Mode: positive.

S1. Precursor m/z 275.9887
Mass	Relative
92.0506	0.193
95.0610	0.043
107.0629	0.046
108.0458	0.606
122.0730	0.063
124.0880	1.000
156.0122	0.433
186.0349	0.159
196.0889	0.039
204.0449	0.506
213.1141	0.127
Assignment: Ion formula probably C9H7N3NaO2S2+. Another ion of the same compound would help confirm this. Much of the strong signal is not assigned to this ion. Retention time: 2.5 min.

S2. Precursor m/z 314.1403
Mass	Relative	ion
87.0456	0.040
105.0351	0.065	C7H5O+
149.0609	0.153	C9H9O2+
184.1133	0.066	C13H14N+
212.1096	0.085	C14H14NO+
256.2651	0.038
268.0978	1.000	C16H14NO3+ (loss of C2H6O)
269.1031	0.130
286.1112	0.096	C16H16NO4+ (loss of C2H4)
Assignment: [M+H]+ of C18H19NO4; best candidate, uncertain: Coumarin 314, CCOC(=O)c1cc2cc3c4c(c2oc1=O)CCCN4CCC3. Likely class: Coumarins and derivatives. Retention time: 4.4 min.
Possible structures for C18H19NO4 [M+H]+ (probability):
- Coumarin 314, CCOC(=O)c1cc2cc3c4c(c2oc1=O)CCCN4CCC3 0.56
- none of these 0.44

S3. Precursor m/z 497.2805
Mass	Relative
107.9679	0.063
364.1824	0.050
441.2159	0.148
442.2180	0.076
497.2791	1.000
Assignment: Ion formula C28H43NaO4P+; adduct and structure open. Another ion of the same compound would help confirm this. Retention time: 5.2 min.

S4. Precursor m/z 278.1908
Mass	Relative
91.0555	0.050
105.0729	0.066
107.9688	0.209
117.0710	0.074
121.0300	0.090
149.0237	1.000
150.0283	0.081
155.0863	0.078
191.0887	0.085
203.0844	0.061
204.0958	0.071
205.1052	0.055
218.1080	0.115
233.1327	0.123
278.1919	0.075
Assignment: Ion formula C20H24N+; adduct and structure open. Much of the strong signal is not assigned to this ion. Retention time: 5.3 min.

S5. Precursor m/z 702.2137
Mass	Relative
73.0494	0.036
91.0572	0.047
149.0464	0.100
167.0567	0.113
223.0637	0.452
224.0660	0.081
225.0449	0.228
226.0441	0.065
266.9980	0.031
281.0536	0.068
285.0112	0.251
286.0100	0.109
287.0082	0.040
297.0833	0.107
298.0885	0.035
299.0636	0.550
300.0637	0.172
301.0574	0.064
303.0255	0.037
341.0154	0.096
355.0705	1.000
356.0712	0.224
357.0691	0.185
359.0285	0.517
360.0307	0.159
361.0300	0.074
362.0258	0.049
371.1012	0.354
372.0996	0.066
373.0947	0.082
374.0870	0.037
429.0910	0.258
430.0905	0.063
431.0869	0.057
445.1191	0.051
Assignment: Reads as siloxane background ion. Retention time: 6.9 min.

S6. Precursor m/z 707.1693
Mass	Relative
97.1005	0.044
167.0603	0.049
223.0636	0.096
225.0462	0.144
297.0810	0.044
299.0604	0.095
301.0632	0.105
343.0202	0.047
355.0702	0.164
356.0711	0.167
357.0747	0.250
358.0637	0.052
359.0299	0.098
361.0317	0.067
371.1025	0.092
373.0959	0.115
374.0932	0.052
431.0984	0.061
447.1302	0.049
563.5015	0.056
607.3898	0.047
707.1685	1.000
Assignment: Reads as siloxane background ion. This scan alone may not settle the call. Retention time: 6.9 min.

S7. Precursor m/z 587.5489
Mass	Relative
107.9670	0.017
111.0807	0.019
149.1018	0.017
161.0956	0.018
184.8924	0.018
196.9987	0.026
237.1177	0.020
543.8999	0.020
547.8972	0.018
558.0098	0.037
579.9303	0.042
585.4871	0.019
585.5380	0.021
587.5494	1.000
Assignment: Ion formula probably C36H72N2NaO2+. Another ion of the same compound would help confirm this. Retention time: 7.7 min.

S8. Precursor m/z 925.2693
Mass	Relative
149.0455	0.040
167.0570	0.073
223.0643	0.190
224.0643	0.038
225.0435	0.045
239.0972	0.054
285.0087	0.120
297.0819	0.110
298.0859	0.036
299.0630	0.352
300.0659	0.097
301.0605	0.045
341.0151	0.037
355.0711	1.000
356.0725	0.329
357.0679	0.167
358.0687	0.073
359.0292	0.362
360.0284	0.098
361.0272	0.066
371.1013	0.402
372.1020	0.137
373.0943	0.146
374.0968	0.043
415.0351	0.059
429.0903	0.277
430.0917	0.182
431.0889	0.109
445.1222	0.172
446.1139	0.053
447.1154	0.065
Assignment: Reads as siloxane background ion. Retention time: 8.0 min.

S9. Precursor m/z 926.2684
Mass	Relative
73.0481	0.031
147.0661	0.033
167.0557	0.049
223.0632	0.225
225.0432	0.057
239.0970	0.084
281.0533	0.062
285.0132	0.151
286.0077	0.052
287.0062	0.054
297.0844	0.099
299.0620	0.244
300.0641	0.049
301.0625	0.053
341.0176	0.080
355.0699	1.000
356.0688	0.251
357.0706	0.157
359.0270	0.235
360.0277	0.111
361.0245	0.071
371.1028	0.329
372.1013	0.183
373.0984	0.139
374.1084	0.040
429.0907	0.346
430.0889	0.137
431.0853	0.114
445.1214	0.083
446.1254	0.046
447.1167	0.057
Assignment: Reads as siloxane background ion. Retention time: 8.0 min.

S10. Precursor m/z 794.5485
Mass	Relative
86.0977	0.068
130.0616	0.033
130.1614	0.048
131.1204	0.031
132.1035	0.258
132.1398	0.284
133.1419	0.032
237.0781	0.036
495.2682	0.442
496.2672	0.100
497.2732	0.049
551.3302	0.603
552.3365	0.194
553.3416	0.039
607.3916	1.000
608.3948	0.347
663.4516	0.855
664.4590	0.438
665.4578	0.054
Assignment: Not annotated. Retention time: 8.1 min.

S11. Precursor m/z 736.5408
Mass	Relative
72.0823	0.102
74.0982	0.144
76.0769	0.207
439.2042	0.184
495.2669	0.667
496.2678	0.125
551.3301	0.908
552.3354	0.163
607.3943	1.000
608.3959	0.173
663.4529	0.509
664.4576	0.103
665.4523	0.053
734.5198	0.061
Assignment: No confident match or formula. Retention time: 8.4 min.

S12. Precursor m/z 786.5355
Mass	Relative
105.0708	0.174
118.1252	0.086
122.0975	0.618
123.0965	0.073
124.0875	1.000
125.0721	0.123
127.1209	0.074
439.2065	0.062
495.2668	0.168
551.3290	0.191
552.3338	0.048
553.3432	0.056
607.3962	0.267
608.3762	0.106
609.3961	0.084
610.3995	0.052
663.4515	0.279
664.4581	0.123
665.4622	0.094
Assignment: Unassigned. Retention time: 8.4 min.

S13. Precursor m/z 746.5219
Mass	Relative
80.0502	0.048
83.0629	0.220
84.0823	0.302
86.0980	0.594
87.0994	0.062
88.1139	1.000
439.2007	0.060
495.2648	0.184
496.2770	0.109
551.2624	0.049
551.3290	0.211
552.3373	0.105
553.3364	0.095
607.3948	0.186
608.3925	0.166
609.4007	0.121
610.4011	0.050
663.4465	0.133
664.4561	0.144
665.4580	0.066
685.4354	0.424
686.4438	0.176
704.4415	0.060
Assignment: Unknown. Retention time: 8.5 min.

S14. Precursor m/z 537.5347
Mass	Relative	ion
281.2953	0.184	C18H37N2+
282.2810	1.000	C18H36NO+
283.2835	0.226
299.3058	0.230	C18H39N2O+
300.3093	0.062
Assignment: Tentatively N-[2-(hexadecanoylamino)ethyl]hexadecanamide, CCCCCCCCCCCCCCCC(=O)NCCNC(=O)CCCCCCCCCCCCCCC or a related isomer (C34H68N2O2, [M+H]+). Likely class: Fatty Acyls. Retention time: 8.6 min.
Possible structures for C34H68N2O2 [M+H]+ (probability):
- N-[2-(hexadecanoylamino)ethyl]hexadecanamide, CCCCCCCCCCCCCCCC(=O)NCCNC(=O)CCCCCCCCCCCCCCC 0.68
- none of these 0.32

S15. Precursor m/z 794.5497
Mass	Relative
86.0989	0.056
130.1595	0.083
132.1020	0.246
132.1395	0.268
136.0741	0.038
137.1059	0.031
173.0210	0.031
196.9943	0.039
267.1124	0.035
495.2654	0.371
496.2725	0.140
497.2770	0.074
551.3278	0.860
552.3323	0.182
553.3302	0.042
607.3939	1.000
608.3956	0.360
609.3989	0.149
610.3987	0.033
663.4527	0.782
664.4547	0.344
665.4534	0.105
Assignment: No confident match or formula. Retention time: 8.7 min.

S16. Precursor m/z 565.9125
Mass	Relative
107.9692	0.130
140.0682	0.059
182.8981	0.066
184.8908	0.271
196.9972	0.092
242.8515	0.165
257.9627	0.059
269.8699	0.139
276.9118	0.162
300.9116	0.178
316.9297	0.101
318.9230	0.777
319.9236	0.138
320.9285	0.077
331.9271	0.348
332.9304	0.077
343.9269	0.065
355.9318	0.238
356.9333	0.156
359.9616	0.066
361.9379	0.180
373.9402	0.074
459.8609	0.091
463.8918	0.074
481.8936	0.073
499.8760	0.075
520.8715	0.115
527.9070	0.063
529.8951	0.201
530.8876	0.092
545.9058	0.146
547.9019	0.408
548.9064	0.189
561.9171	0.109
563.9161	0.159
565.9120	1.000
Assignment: Reads as inorganic or metal-containing ion. Retention time: 9.3 min.

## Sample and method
Mass spectrometer: impact HD
Run type: blank
Title: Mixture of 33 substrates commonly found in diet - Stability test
Keywords: chemical standards, food compounds
Repository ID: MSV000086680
